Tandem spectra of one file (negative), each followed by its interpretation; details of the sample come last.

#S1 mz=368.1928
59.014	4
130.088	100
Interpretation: Candidate ion formulas, none certain: C15H30NO9- (score 0.87, explains 71%). Fragments with one fitting formula: 130.088 C6H12NO2-. Collision energy 27.5.

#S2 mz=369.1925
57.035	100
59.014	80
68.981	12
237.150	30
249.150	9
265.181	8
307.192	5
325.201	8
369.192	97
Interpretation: Fragments: 307.192 C18H27O4-, 265.181 C16H25O3-, 249.150 C15H21O3-, 237.150 C14H21O3-, 59.014 C2H3O2-, 57.035 C3H5O-. Ion formula probably C19H29O7-. Collision energy 27.5.

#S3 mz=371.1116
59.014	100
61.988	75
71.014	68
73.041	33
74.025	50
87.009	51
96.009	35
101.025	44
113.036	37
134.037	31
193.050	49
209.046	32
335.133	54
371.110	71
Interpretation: Candidate ion formulas, none certain: C16H15N6O5- (score 0.09, explains 74%). Fragments with one fitting formula: 113.036 C4H5N2O2-, 101.025 C4H5O3-, 96.009 C4H2NO2-, 87.009 C3H3O3-, 74.025 C2H4NO2-, 73.041 C2H5N2O-, 71.014 C3H3O2-, 59.014 C2H3O2-. Collision energy 27.5.

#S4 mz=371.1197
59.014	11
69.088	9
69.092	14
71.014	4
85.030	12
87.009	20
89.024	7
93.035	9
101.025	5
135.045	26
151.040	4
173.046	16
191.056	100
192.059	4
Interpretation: Ion C13H23O12-, likely [M-H]- of C13H24O12; structure open. Collision energy 27.5.

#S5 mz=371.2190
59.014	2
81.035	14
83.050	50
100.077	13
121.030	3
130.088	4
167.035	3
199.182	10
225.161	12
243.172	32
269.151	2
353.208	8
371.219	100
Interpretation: Tentatively O=C(O)CCCCC(=O)NCCCCCCNC(=O)CCCCC(=O)O (C18H32N2O6, [M-H]-). Collision energy 27.5.
Possible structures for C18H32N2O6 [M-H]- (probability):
  60% O=C(O)CCCCC(=O)NCCCCCCNC(=O)CCCCC(=O)O
  40% something else

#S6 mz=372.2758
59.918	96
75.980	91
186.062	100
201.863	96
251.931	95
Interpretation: Ion formula probably C20H38NO5-. Much of the strong signal is not assigned to this ion. Collision energy 27.5.

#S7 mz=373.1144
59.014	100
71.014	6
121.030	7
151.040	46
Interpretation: Fragment formulas: 151.040 C8H7O3-, 121.030 C7H5O2-, 71.014 C3H3O2-, 59.014 C2H3O2-. [M+CH3COO]- of C14H18O8; a weak lead is COC(=O)c1ccccc1OC1OC(CO)C(O)C(O)C1O or something close to it. Collision energy 27.5.
Possible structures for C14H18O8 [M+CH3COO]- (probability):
  53% COC(=O)c1ccccc1OC1OC(CO)C(O)C(O)C1O
  47% something else

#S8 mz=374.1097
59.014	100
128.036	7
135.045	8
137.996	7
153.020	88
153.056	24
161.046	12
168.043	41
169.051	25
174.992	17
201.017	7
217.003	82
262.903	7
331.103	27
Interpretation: Main product ions: 169.051 C8H9O4-, 153.020 C7H5O4-, 59.014 C2H3O2-. Ion formula probably C15H20NO10-. Collision energy 27.5.

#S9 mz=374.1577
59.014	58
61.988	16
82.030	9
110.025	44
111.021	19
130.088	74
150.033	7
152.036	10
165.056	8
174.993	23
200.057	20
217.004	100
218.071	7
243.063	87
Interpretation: Main product ions: 243.063 C9H11N2O6-, 130.088 C6H12NO2-, 59.014 C2H3O2-. Ion formula probably C15H24N3O8-. Collision energy 27.5.

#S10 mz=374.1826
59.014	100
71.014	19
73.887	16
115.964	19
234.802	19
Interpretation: Ion formula probably C17H28NO8-. Collision energy 27.5.

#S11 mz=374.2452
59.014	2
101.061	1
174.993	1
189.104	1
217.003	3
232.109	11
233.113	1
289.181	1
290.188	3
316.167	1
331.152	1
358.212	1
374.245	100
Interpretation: Ion C21H32N3O3-, likely [M-H]- of C21H33N3O3; structure open. Class: Benzene and substituted derivatives. Collision energy 27.5.
Possible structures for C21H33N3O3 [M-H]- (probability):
  47% CC(C)(C)C(=O)Nc1cc(NC(=O)C(C)(C)C)cc(NC(=O)C(C)(C)C)c1
  4% CC(C)(C)C(=O)Nc1ccc(NC(=O)C(C)(C)C)c(NC(=O)C(C)(C)C)c1
  4% N-[3,5-bis(2-methylbutanoylamino)phenyl]-2-methylbutanamide, CCC(C)C(=O)Nc1cc(NC(=O)C(C)CC)cc(NC(=O)C(C)CC)c1
  45% something else

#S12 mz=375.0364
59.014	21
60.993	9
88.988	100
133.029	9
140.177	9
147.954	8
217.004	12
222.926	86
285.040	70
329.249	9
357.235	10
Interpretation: Fragments: 285.040 C15H9O6-, 133.029 C8H5O2-, 88.988 C2HO4-, 60.993 CHO3-, 59.014 C2H3O2-. Ion formula probably C17H11O10-. Collision energy 27.5.

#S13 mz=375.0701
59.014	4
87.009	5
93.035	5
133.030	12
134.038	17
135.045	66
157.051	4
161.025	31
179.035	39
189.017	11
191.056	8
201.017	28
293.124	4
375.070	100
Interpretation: Candidate ion formulas, none certain: C11H20O12P- (score 0.60, explains 86%). If right, neutral C11H21O12P, [M-H]-. Fragments with one fitting formula: 157.051 C7H9O4-, 93.035 C6H5O-, 87.009 C3H3O3-, 59.014 C2H3O2-. Collision energy 27.5.

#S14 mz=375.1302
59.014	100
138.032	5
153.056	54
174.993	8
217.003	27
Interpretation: Fragment formulas: 153.056 C8H9O3-, 59.014 C2H3O2-. [M+CH3COO]- of C14H20O8; probably vanilloloside, COc1cc(CO)ccc1OC1OC(CO)C(O)C(O)C1O or a near isomer. Collision energy 27.5.
Possible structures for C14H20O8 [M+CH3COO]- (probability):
  86% vanilloloside, COc1cc(CO)ccc1OC1OC(CO)C(O)C(O)C1O
  14% something else

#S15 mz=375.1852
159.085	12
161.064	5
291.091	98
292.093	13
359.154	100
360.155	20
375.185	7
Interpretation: Candidate ion formulas, none certain: C18H31O6S- (score 0.17, explains 77%). Collision energy 27.5.

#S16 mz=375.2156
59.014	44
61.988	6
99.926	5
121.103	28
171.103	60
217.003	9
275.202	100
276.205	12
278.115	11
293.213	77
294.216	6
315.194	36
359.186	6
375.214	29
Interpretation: Fragments with one fitting formula: 171.103 C9H15O3-, 121.103 C9H13-, 59.014 C2H3O2-. Collision energy 27.5.

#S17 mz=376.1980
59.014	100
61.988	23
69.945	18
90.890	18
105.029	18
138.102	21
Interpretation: Ion formula probably C17H30NO8-. Collision energy 27.5.

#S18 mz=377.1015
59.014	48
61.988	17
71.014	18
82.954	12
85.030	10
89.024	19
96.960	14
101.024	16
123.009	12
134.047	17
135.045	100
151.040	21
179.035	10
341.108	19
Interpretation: Fragments with one fitting formula: 151.040 C8H7O3-, 134.047 C5H4N5-, 101.024 C4H5O3-, 89.024 C3H5O3-, 85.030 C4H5O2-, 71.014 C3H3O2-, 59.014 C2H3O2-. Collision energy 27.5.

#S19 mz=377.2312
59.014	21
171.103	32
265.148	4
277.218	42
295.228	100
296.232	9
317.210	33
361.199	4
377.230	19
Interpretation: Precursor loses C2H4O2 to 317.210. Fragments with one fitting formula: 171.103 C9H15O3-, 59.014 C2H3O2-. Collision energy 27.5.

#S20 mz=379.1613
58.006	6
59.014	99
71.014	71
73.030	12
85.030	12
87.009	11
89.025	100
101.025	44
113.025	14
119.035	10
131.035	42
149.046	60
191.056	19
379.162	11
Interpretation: Fragments: 89.025 C3H5O3-, 71.014 C3H3O2-, 59.014 C2H3O2-. [M-H]- of C16H28O10; a weak lead is 3-Methyl-3-butenyl apiosyl-(1->6)-glucoside, C=C(C)CCOC1OC(COC2OCC(O)(CO)C2O)C(O)C(O)C1O or something close to it. Class: Fatty Acyls. Collision energy 27.5.
Possible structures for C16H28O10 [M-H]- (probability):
  10% 3-Methyl-3-butenyl apiosyl-(1->6)-glucoside, C=C(C)CCOC1OC(COC2OCC(O)(CO)C2O)C(O)C(O)C1O
  90% something else

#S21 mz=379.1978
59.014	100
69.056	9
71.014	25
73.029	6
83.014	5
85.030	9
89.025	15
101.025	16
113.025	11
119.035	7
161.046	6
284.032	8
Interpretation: Main product ions: 71.014 C3H3O2-, 59.014 C2H3O2-. Ion C17H31O9-, likely [M-H]- of C17H32O9; structure open. Collision energy 27.5.
Possible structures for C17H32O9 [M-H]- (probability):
  6% CC(CCCCCCC(O)CC(=O)O)OC1OC(CO)C(O)C(O)C1O (in silico)
  4% O=C(O)CC(O)CCCCCCCCOC1OC(CO)C(O)C(O)C1O (in silico)
  90% something else

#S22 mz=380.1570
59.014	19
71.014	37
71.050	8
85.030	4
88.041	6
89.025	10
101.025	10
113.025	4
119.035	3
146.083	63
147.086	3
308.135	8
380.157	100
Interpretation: [M-H]- of C15H27NO10; probably CC(C)(COC1OC(CO)C(O)C(O)C1O)C(O)C(=O)NCCC(=O)O or a near isomer. Class: Fatty Acyls. Collision energy 27.5.
Possible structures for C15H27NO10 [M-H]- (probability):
  71% CC(C)(COC1OC(CO)C(O)C(O)C1O)C(O)C(=O)NCCC(=O)O
  29% something else

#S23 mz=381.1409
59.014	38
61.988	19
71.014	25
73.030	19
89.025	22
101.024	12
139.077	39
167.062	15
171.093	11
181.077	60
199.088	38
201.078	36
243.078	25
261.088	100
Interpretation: Candidate ion formulas, none certain: C16H21N4O7- (score 0.16, explains 97%). Precursor loses C6H12O6 to 201.078. Fragments with one fitting formula: 171.093 C11H11N2-, 167.062 C11H7N2-, 101.024 C4H5O3-, 89.025 C3H5O3-, 73.030 C3H5O2-, 71.014 C3H3O2-, 59.014 C2H3O2-. Collision energy 27.5.

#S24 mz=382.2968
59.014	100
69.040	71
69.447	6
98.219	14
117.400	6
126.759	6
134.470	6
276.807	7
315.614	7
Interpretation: Ion formula C22H40NO4-; adduct and structure open. Collision energy 27.5.

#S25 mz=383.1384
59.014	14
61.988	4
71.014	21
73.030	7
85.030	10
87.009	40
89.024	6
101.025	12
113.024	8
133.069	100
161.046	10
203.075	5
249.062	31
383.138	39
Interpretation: Candidate ion formulas, none certain: C15H27O9S- (score 0.63, explains 91%). Under C15H27O9S-: peaks explained: 249.062 C9H13O8-, 133.069 C6H13OS-, 87.009 C3H3O3-, 71.014 C3H3O2-. Collision energy 27.5.

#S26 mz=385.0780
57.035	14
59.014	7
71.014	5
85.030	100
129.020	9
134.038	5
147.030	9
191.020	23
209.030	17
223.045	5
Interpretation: Fragments: 209.030 C6H9O8-, 191.020 C6H7O7-, 85.030 C4H5O2-. [M-H]- of C16H18O11, probably O-Feruloylgalactaric acid, COc1cc(C=CC(=O)OC(C(=O)O)C(O)C(O)C(O)C(=O)O)ccc1O. Class: Organooxygen compounds. Collision energy 27.5.
Possible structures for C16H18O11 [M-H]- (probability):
  82% O-Feruloylgalactaric acid, COc1cc(C=CC(=O)OC(C(=O)O)C(O)C(O)C(O)C(=O)O)ccc1O
  18% something else

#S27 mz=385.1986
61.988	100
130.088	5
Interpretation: Ion formula probably C18H29N2O7-. Collision energy 27.5.

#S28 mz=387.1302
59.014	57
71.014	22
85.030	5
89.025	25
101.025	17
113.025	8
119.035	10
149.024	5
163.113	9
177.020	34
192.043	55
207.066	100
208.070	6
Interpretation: Main product ions: 207.066 C11H11O4-, 59.014 C2H3O2-. [M-H]- of C17H24O10; a weak lead is COc1cc(C(=O)CCOC2OC(CO)C(O)C(O)C2O)cc(OC)c1O or something close to it. Collision energy 27.5.
Possible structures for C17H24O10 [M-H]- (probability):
  20% COc1cc(C(=O)CCOC2OC(CO)C(O)C(O)C2O)cc(OC)c1O
  80% something else

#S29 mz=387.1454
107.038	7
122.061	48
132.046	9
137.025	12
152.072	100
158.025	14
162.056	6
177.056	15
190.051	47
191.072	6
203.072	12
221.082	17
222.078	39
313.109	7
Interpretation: Fragments with one fitting formula: 152.072 C8H10NO2-, 122.061 C7H8NO-. Collision energy 27.5.

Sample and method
Organism listed for the study: Platycodon grandiflorus
Instrument: Q Exactive
Title: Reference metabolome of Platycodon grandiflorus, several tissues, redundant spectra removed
